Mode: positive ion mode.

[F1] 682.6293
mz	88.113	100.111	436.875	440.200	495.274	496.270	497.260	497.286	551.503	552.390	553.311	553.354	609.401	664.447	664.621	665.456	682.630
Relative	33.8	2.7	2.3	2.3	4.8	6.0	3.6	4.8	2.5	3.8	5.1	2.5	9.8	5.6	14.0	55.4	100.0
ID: The ion is C42H84NO5+. Eluted at 482 s.

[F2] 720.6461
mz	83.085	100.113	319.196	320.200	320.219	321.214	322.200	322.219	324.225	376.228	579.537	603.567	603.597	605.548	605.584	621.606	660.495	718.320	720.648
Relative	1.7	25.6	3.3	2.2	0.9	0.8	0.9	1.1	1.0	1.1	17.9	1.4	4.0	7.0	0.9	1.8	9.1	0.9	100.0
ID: Tentatively CCCCCCCCC=CCCCCCCCC(=O)OCC(COCCN(CC)CC)OC(=O)CCCCCCCC=CCCCCCCCC or a related isomer (C45H85NO5, [M+H]+). Likely class: Glycerolipids. Confidence 0.64. Eluted at 488 s.
Ranked candidates for C45H85NO5 [M+H]+: CCCCCCCCC=CCCCCCCCC(=O)OCC(COCCN(CC)CC)OC(=O)CCCCCCCC=CCCCCCCCC (64%); something else (36%)
Peak formulas, by exact mass: 83.085 C6H11+; 100.113 C6H14N+; 603.567 C40H75O3+; 605.548 C39H73O4+; 720.648 C45H86NO5+ precursor

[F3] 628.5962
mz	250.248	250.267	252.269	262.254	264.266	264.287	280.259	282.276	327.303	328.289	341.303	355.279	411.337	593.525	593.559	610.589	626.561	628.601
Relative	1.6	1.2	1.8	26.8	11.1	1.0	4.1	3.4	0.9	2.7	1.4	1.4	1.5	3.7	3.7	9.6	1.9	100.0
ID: Losses from the precursor: H2O to 610.589, H2O + NH3 to 593.559. Eluted at 489 s.

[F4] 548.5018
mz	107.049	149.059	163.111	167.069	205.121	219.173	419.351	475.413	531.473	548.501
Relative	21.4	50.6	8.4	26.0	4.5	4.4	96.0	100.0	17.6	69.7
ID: Likely Irganox 1076, CCCCCCCCCCCCCCCCCCOC(=O)CCc1cc(C(C)(C)C)c(O)c(C(C)(C)C)c1 or a close isomer (C35H62O3, [M+NH4]+). Likely class: Fatty Acyls. Confidence 0.87. Eluted at 491 s.
Ranked candidates for C35H62O3 [M+NH4]+: Irganox 1076, CCCCCCCCCCCCCCCCCCOC(=O)CCc1cc(C(C)(C)C)c(O)c(C(C)(C)C)c1 (39%); octadecyl 3-(2,3-ditert-butyl-4-hydroxyphenyl)propanoate, CCCCCCCCCCCCCCCCCCOC(=O)CCc1ccc(O)c(C(C)(C)C)c1C(C)(C)C (3%); something else (58%)
Peak formulas, by exact mass: 107.049 C7H7O+; 149.059 C9H9O2+; 163.111 C11H15O+; 167.069 C9H11O3+; 205.121 C13H17O2+; 219.173 C15H23O+; 419.351 C27H47O3+; 475.413 C31H55O3+ (loss of C4H11N); 531.473 C35H63O3+ (loss of NH3); 548.501 C35H66NO3+ precursor

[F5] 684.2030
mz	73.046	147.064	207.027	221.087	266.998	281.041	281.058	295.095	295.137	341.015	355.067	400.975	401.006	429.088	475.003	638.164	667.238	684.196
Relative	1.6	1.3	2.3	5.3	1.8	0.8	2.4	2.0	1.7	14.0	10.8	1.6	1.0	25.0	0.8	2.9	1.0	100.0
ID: Likely siloxane background ion. Confidence 0.95. Eluted at 492 s.

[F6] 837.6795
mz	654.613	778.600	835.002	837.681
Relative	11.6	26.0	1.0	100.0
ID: The ion is C47H95N2NaO6P+. A better scan would help confirm this. Eluted at 493 s.

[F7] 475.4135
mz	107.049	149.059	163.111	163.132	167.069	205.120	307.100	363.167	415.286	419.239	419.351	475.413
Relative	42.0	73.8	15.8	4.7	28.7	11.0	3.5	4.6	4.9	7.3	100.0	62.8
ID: Tentatively octadecyl 3-(3-tert-butyl-4-hydroxyphenyl)propanoate, CCCCCCCCCCCCCCCCCCOC(=O)CCc1ccc(O)c(C(C)(C)C)c1 or a related isomer (C31H54O3, [M+H]+). Likely class: Fatty Acyls. Confidence 0.58. Eluted at 494 s.
Ranked candidates for C31H54O3 [M+H]+: octadecyl 3-(3-tert-butyl-4-hydroxyphenyl)propanoate, CCCCCCCCCCCCCCCCCCOC(=O)CCc1ccc(O)c(C(C)(C)C)c1 (58%); tetradecyl 3-(3,5-ditert-butyl-4-hydroxyphenyl)propanoate, CCCCCCCCCCCCCCOC(=O)CCc1cc(C(C)(C)C)c(O)c(C(C)(C)C)c1 (6%); octadecan-2-yl 3-(3-tert-butyl-4-hydroxyphenyl)propanoate, CCCCCCCCCCCCCCCCC(C)OC(=O)CCc1ccc(O)c(C(C)(C)C)c1 (4%); octadecyl 3-(2-tert-butyl-4-hydroxyphenyl)propanoate, CCCCCCCCCCCCCCCCCCOC(=O)CCc1ccc(O)cc1C(C)(C)C (4%); something else (28%)
Peak formulas, by exact mass: 107.049 C7H7O+; 149.059 C9H9O2+; 163.111 C11H15O+; 163.132 C8H19O3+; 167.069 C9H11O3+; 419.351 C27H47O3+ (loss of C4H8); 475.413 C31H55O3+ precursor

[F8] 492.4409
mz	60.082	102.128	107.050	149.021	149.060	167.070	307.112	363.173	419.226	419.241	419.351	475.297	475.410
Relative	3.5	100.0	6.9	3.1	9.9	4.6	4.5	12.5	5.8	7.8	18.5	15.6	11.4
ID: Ion formula probably C31H58NO3+. Another ion of the same compound would help confirm this. Confidence 0.88. Eluted at 496 s.
Peak formulas, by exact mass: 107.050 C7H7O+; 149.060 C9H9O2+; 167.070 C9H11O3+; 419.351 C27H47O3+ (loss of C4H11N)

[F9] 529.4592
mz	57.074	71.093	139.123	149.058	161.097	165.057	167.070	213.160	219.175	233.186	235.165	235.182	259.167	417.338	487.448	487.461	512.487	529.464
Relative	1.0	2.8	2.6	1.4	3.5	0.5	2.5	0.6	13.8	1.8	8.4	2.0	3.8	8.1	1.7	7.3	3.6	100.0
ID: Losses from the precursor: C2H2O to 487.448. Fragments with one fitting formula: 139.123 C8H15N2+. Eluted at 497 s.

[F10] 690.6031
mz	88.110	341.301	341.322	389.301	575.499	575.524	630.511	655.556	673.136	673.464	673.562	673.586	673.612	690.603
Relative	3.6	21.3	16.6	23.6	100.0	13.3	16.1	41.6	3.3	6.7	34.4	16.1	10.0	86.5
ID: Ion formula probably C43H80NO5+. Eluted at 511 s.

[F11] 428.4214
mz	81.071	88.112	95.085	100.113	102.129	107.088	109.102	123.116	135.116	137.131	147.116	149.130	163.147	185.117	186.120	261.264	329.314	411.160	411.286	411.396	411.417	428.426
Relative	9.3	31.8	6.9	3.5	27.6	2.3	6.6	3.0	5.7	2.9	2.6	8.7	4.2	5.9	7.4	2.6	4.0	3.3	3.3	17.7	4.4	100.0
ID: Ion formula probably C30H54N+. A better scan would help confirm this. Confidence 0.73. Eluted at 519 s.
Ranked candidates for C30H53N [M+H]+: CC(C)C1CCC2(C)CCC3(C)C(CCC4C5(C)CCC(N)C(C)(C)C5CCC43C)C12 (10%); CCCNC1CCC2(C)C(=CCC3C2CCC2(C)C(C(C)CCCC(C)C)CCC32)C1 (7%); CC(C)CCCC(C)C1CCC2C3CC=C4CC(NC(C)C)CCC4(C)C3CCC12C (7%); CC(C)C1CCC2(N)CCC3(C)C(CCC4C5(C)CCC(C)C(C)(C)C5CCC43C)C12 (6%); C=CCC1C(N)CCC2(C)C1CCC1C3CCC(C(C)CCCC(C)C)C3(C)CCC12 (4%); something else (66%)
Peak formulas, by exact mass: 88.112 C5H14N+; 95.085 C7H11+; 100.113 C6H14N+; 109.102 C8H13+; 123.116 C9H15+; 135.116 C10H15+; 147.116 C11H15+; 163.147 C12H19+; 411.396 C30H51+ (loss of NH3); 428.426 C30H54N+ precursor

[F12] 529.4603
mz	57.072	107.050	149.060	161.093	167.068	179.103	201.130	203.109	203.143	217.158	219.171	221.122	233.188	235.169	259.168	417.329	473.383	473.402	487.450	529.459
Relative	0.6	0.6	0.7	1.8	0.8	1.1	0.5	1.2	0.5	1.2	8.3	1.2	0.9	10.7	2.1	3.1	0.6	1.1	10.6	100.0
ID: Losses from the precursor: C2H2O to 487.450. Fragments with one fitting formula: 107.050 C7H7O+. Eluted at 540 s.

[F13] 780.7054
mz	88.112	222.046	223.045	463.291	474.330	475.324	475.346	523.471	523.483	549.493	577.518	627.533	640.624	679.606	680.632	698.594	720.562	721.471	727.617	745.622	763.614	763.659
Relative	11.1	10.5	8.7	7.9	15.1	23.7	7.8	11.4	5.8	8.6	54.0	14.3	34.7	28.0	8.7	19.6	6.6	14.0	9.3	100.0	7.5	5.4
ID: The ion is C48H94NO6+. A better scan would help confirm this. Eluted at 555 s.

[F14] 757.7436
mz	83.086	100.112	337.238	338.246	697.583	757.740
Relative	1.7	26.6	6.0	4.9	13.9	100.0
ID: Fragments with one fitting formula: 100.112 C6H14N+, 83.086 C6H11+. Eluted at 557 s.

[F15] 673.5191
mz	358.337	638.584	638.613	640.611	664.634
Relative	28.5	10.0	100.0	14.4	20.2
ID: Likely inorganic or metal-containing ion. Confidence 0.65. Eluted at 558 s.

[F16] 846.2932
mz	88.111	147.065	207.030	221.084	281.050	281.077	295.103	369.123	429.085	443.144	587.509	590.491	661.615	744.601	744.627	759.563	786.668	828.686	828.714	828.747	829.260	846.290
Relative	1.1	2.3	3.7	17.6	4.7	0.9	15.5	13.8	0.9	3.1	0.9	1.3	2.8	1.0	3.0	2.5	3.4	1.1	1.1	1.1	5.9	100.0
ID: Likely siloxane background ion. Confidence 0.95. Eluted at 571 s.

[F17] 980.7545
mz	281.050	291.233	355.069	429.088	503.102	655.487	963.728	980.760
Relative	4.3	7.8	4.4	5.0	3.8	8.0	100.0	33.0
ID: Ion formula probably C58H103NNaO9+. Another ion of the same compound would help confirm this. Confidence 0.69. Eluted at 583 s.
Peak formulas, by exact mass: 291.233 C19H31O2+; 655.487 C39H68NaO6+; 963.728 C58H100NaO9+ (loss of NH3); 980.760 C58H103NNaO9+ precursor

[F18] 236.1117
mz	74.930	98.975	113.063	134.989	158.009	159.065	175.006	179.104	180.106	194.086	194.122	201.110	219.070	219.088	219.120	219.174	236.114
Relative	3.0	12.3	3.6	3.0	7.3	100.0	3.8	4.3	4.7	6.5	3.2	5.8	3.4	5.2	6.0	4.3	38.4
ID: Likely triacetin, CC(=O)OCC(COC(C)=O)OC(C)=O or a close isomer (C9H14O6, [M+NH4]+). Confidence 0.77. Eluted at 584 s.
Ranked candidates for C9H14O6 [M+NH4]+: triacetin, CC(=O)OCC(COC(C)=O)OC(C)=O (39%); something else (61%)
Peak formulas, by exact mass: 159.065 C7H11O4+ (loss of C2H7NO2); 236.114 C9H18NO6+ precursor

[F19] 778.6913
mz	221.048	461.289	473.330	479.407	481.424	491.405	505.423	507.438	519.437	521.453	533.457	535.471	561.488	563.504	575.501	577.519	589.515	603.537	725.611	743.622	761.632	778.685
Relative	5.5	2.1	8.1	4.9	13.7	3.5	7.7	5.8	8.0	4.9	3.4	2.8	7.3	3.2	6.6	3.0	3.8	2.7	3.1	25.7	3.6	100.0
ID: The ion is C48H92NO6+. Likely class: Glycerolipids. Confidence 0.92. Eluted at 587 s.
Peak formulas, by exact mass: 479.407 C30H55O4+; 481.424 C30H57O4+; 505.423 C32H57O4+; 507.438 C32H59O4+; 519.437 C33H59O4+; 521.453 C33H61O4+; 533.457 C34H61O4+; 535.471 C34H63O4+; 561.488 C36H65O4+; 563.504 C36H67O4+; 575.501 C37H67O4+; 577.519 C37H69O4+; 589.515 C38H69O4+; 778.685 C48H92NO6+ precursor

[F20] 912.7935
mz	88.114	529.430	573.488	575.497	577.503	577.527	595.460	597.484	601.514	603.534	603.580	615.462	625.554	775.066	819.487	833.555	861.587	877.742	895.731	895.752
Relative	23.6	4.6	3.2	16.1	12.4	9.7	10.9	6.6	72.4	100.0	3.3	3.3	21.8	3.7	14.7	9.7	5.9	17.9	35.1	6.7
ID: Ion formula probably C58H106NO6+. A better scan would help confirm this. Eluted at 593 s.

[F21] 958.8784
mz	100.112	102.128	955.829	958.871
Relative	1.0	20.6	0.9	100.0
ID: Ion formula probably C61H116NO6+. A better scan would help confirm this. Confidence 0.82. Eluted at 629 s.

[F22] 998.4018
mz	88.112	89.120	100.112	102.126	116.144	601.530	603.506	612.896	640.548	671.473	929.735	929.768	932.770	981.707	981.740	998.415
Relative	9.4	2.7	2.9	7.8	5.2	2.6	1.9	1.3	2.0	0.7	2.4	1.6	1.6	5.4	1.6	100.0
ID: Fragments with one fitting formula: 116.144 C7H18N+, 100.112 C6H14N+, 88.112 C5H14N+. Eluted at 632 s.

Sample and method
Organism or sample type: Homo sapiens
Run details: material: plasma
Project: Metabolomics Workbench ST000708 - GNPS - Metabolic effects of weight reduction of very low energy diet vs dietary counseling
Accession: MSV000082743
